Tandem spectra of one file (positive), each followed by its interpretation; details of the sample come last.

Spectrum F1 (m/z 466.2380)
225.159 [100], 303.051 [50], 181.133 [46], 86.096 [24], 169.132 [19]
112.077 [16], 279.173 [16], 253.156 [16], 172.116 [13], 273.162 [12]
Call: Fragments: 225.159 C12H21N2O2+, 181.133 C10H17N2O+, 172.116 C9H18NS+, 169.132 C9H17N2O+, 112.077 C6H10NO+, 86.096 C5H12N+. Likely formula C23H35N3O5S ([M+H]+, ion C23H36N3O5S+). tR 4.5 min.

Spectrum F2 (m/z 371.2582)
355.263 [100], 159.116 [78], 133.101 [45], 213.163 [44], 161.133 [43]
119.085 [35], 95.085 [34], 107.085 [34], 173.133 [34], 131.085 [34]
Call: Fragment formulas: 213.163 C16H21+, 159.116 C12H15+, 133.101 C10H13+. The ion is C24H35O3+. tR 4.6 min.

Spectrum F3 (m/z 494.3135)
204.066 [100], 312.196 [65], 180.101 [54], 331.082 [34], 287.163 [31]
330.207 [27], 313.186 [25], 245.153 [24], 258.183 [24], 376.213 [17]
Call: Likely formula C27H43NO7 ([M+H]+, ion C27H44NO7+). A better scan would help confirm this. tR 4.6 min.

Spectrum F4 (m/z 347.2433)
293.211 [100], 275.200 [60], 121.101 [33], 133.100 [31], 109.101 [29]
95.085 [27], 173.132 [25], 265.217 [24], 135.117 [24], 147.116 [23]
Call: Losses from the precursor: 3 H2O to 293.211. Likely formula C18H34O6 ([M+H]+, ion C18H35O6+). Class: Fatty Acyls. tR 4.7 min.
Possible structures for C18H34O6 [M+H]+ (probability): Phloionic acid, O=C(O)CCCCCCCC(O)C(O)CCCCCCCC(=O)O: 0.30; something else: 0.70

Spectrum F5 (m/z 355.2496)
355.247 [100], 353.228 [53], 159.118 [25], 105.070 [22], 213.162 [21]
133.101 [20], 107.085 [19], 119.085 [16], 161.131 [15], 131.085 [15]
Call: The ion is C20H35O5+. A better scan would help confirm this. tR 4.8 min.

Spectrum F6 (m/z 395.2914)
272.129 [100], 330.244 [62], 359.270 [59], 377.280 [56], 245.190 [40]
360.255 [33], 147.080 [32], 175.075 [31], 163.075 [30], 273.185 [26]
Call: Losses from the precursor: H2O to 377.280, H2O + NH3 to 360.255, 2 H2O to 359.270. Likely formula C22H38N2O4 ([M+H]+, ion C22H39N2O4+). A better scan would help confirm this. tR 4.8 min.

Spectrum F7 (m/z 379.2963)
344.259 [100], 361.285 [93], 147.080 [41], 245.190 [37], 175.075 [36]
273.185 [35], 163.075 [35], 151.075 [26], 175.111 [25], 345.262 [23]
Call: Losses from the precursor: H2O to 361.285, H2O + NH3 to 344.259. Main product ions: 361.285 C22H37N2O2+, 344.259 C22H34NO2+, 147.080 C10H11O+. Likely formula C22H38N2O3 ([M+H]+, ion C22H39N2O3+). tR 4.9 min.

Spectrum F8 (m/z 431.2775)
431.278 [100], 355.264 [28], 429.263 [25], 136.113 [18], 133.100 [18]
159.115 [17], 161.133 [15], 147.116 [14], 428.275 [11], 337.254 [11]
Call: Small ions: 136.113 C9H14N+. tR 5.0 min.

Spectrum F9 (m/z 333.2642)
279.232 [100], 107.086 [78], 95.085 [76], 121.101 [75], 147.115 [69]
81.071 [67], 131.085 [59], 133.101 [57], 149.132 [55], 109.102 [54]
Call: Losses from the precursor: 3 H2O to 279.232. Likely formula C18H36O5 ([M+H]+, ion C18H37O5+). A better scan would help confirm this. tR 5.0 min.

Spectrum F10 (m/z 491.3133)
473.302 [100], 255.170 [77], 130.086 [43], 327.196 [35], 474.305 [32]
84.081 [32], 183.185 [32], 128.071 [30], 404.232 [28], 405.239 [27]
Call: Losses from the precursor: H2O to 473.302. Ion formula probably C27H43N2O6+. A better scan would help confirm this. tR 5.0 min.

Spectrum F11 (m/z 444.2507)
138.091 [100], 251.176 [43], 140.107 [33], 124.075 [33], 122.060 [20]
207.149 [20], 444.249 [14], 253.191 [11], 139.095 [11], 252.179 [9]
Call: Tentative formulas, best first: C22H39NO6P+ (score 0.52, explains 90%); C24H34N3O5+ (score 0.16, explains 90%). The first would be C22H38NO6P as [M+H]+. If C22H39NO6P+: assigned ions: 140.107 C8H14NO+, 138.091 C8H12NO+, 124.075 C7H10NO+, 122.060 C7H8NO+. tR 5.1 min.

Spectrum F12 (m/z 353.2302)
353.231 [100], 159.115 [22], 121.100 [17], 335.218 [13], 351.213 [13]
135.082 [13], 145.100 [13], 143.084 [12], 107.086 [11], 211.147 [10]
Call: Losses from the precursor: H2O to 335.218. Main product ions: 159.115 C12H15+, 121.100 C9H13+. Ion formula probably C20H33O5+. tR 5.2 min.

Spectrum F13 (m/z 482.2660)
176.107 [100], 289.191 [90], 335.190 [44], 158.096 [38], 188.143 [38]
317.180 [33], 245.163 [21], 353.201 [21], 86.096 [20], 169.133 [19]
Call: Small ions: 86.096 C5H12N+. Commonly read as 86.096 (leucine or isoleucine immonium), though other structures fit. tR 5.2 min.

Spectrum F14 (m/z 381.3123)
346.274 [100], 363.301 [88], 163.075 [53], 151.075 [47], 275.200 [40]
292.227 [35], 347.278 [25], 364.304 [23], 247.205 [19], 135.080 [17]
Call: Losses from the precursor: H2O to 363.301, H2O + NH3 to 346.274. Fragments: 363.301 C22H39N2O2+, 346.274 C22H36NO2+, 292.227 C18H30NO2+, 247.205 C17H27O+, 163.075 C10H11O2+, 151.075 C9H11O2+. Ion formula probably C22H41N2O3+. tR 5.2 min.

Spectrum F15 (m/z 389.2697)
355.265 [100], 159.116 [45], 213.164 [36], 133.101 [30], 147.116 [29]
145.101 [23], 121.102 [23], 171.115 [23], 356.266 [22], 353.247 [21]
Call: Losses from the precursor: 2 H2O to 353.247. The ion is C24H37O4+. Class: Steroids and steroid derivatives. tR 5.3 min.

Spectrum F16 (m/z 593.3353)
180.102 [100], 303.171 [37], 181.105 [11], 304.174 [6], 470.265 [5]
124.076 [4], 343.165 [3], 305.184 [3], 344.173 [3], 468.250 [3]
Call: [M+H]+ of C33H44N4O6; best candidate, uncertain: Urobilinogen, CCC1=C(C)C(Cc2[nH]c(Cc3[nH]c(CC4NC(=O)C(C)=C4CC)c(C)c3CCC(=O)O)c(CCC(=O)O)c2C)NC1=O. Class: Tetrapyrroles and derivatives. tR 5.4 min.
Possible structures for C33H44N4O6 [M+H]+ (probability): Urobilinogen, CCC1=C(C)C(Cc2[nH]c(Cc3[nH]c(CC4NC(=O)C(C)=C4CC)c(C)c3CCC(=O)O)c(CCC(=O)O)c2C)NC1=O: 0.65; CCC1=C(C)C(Cc2[nH]c(Cc3[nH]c(CC4NC(=O)C(CC)=C4C)c(C)c3CCC(=O)O)c(CCC(=O)O)c2C)NC1=O: 0.06; something else: 0.29

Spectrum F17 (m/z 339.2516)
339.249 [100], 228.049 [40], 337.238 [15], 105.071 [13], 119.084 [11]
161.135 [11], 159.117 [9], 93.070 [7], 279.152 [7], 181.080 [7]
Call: The ion is C20H35O4+. A better scan would help confirm this. tR 5.5 min.

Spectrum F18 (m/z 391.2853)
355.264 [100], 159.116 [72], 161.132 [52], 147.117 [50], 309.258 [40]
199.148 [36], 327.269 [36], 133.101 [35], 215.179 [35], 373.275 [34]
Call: Losses from the precursor: H2O to 373.275, 2 H2O to 355.264, CH2O2 + H2O to 327.269. The ion is C24H39O4+. A better scan would help confirm this. tR 5.6 min.
Possible structures for C24H38O4 [M+H]+ (probability): 3a,7k-chenodeoxy-cholic-acid, CC(CCC(=O)O)C1CCC2C3C(=O)CC4CC(O)CCC4(C)C3CCC12C: 0.06; Apocholic acid, CC(CCC(=O)O)C1CCC2=C3CCC4CC(O)CCC4(C)C3CC(O)C21C: 0.05; something else: 0.89

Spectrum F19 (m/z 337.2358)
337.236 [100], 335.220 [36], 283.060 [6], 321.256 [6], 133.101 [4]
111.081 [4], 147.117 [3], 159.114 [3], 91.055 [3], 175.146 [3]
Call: Ion formula probably C20H33O4+. A better scan would help confirm this. tR 5.7 min.

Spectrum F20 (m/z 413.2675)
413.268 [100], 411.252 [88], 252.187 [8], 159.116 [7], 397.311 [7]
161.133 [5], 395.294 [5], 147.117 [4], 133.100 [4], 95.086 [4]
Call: Ion formula probably C24H38NaO4+. A better scan would help confirm this. tR 5.8 min.

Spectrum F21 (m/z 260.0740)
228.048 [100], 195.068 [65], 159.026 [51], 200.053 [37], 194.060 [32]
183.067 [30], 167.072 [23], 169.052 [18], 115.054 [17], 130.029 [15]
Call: Losses from the precursor: CH4O to 228.048, C2H4O2 to 200.053. Peaks explained: 228.048 C13H10NOS+, 200.053 C12H10NS+, 194.060 C13H8NO+, 159.026 C10H7S+. Ion formula probably C14H14NO2S+. tR 5.8 min.

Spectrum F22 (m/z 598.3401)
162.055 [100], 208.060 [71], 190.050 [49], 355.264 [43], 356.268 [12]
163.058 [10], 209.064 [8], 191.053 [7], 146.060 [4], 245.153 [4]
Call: Tentative formulas, best first: C34H48NO8+ (score 0.09, explains 100%). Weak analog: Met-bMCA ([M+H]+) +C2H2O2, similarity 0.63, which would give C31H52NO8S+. tR 5.9 min.

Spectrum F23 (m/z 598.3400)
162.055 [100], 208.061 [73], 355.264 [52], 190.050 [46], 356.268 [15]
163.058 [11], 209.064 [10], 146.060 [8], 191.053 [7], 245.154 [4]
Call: Tentative formulas, best first: C34H48NO8+ (score 0.10, explains 98%); C31H52NO8S+ (score 0.08, explains 100%). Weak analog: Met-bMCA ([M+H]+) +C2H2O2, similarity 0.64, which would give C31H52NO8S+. tR 5.9 min.

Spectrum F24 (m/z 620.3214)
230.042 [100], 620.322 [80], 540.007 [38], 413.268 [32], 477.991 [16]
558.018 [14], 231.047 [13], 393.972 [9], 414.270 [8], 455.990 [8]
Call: Ion formula probably C34H47NNaO8+. This ion alone may not settle the call. tR 5.9 min.

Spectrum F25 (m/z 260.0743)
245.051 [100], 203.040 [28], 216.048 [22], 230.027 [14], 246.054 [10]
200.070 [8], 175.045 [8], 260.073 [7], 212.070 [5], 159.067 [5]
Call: Fragment formulas: 230.027 C12H8NO2S+, 216.048 C12H10NOS+, 212.070 C13H10NO2+, 200.070 C12H10NO2+. Likely formula C14H13NO2S ([M+H]+, ion C14H14NO2S+). tR 5.9 min.

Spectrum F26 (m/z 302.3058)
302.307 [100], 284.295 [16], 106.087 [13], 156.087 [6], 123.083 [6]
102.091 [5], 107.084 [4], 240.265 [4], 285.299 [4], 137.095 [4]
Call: Losses from the precursor: H2O to 284.295. Fragment formulas: 284.295 C18H38NO+, 107.084 C8H11+, 106.087 C4H12NO2+, 102.091 C5H12NO+. Likely formula C18H39NO2 ([M+H]+, ion C18H40NO2+). tR 6.0 min.
Possible structures (probability): stearic acid, CCCCCCCCCCCCCCCCCC(=O)O as [M+NH4]+: 0.09; 2,2'-(Tetradecylimino)diethanol, CCCCCCCCCCCCCCN(CCO)CCO as [M+H]+: 0.05; something else: 0.86

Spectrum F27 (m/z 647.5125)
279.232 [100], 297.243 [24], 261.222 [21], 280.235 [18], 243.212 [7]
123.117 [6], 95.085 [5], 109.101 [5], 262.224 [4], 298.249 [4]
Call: Fragments: 297.243 C18H33O3+, 279.232 C18H31O2+. Ion formula probably C36H71O9+. tR 6.1 min.

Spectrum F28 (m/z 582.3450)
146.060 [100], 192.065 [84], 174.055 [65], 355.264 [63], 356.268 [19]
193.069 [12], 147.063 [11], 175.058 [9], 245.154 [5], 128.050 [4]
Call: Tentative formulas, best first: C34H48NO7+ (score 0.11, explains 98%); C31H52NO7S+ (score 0.09, explains 100%). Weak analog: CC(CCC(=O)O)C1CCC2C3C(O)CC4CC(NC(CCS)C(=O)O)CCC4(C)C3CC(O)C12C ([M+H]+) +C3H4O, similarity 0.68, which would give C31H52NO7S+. tR 6.2 min.

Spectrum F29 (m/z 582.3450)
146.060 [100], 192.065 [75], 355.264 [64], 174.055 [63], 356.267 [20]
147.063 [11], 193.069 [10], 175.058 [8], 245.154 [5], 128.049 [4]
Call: Ion formula probably C34H48NO7+. This ion alone may not settle the call. tR 6.2 min.

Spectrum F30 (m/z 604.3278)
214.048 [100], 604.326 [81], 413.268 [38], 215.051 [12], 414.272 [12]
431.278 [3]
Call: Ion formula probably C34H47NNaO7+. tR 6.2 min.
Possible structures for C34H47NO7 [M+Na]+ (probability): CC(CCC(=O)O)C1CCC2C3C(O)CC4CC(OC(=O)CC5C(=O)Nc6ccccc65)CCC4(C)C3CC(O)C12C (in silico): 0.23; something else: 0.77

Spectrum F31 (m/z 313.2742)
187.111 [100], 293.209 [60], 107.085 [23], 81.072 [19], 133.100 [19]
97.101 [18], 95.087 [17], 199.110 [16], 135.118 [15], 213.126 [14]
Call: The ion is C19H37O3+. A better scan would help confirm this. Much of the strong signal is not assigned to this ion. tR 6.3 min.

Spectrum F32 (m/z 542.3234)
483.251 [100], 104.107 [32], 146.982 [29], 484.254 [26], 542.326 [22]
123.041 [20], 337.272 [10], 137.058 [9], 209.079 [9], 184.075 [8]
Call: Losses from the precursor: C3H9N to 483.251. Probably LPC 18:2, C26H50NO7P, as [M+Na]+. This ion alone may not settle the call. tR 6.4 min.

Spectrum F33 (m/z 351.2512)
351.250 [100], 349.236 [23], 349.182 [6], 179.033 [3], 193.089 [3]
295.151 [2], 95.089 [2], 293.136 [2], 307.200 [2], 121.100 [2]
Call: Likely formula C19H36O4 ([M+Na]+, ion C19H36NaO4+). tR 6.5 min.

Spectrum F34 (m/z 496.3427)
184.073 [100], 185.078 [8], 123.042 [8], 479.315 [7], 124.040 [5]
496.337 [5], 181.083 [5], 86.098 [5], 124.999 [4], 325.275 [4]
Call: Assigned ions: 479.315 C24H48O7P+, 184.073 C5H15NO4P+, 181.083 C10H13O3+, 124.040 C6H6NO2+. Ion formula probably C24H51NO7P+. Class: Glycerophospholipids. tR 6.6 min.

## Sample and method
Organism: Mus musculus
Acquired on: maXis
Preparation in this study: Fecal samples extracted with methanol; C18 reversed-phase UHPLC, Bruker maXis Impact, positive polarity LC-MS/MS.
Extract: methanol
Method: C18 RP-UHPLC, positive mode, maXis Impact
Material: feces
Dataset: SEED Mouse Fecal
Keywords: mouse, fecal, SEED
